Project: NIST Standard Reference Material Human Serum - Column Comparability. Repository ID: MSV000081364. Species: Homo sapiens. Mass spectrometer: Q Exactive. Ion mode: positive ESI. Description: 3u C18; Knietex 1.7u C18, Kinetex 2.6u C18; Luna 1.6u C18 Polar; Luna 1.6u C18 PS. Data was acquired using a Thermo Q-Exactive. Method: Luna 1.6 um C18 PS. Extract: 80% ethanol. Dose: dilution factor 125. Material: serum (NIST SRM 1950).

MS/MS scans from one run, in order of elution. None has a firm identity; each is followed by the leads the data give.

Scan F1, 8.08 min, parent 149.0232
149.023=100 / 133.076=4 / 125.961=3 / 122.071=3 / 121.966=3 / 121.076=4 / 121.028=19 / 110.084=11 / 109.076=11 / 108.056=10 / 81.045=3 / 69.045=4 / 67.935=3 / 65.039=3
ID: The ion is C8H5O3+. A better scan would help confirm this.

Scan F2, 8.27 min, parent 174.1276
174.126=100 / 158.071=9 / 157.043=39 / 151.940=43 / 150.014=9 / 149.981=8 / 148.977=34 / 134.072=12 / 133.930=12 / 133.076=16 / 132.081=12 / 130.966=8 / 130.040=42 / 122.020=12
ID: Best ion formula, uncertain: C12H16N+. May be an in-source fragment.

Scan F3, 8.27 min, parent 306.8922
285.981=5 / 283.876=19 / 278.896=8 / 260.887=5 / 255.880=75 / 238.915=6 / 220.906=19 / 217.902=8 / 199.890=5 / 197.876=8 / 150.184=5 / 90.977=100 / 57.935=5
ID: Likely inorganic or metal-containing ion.
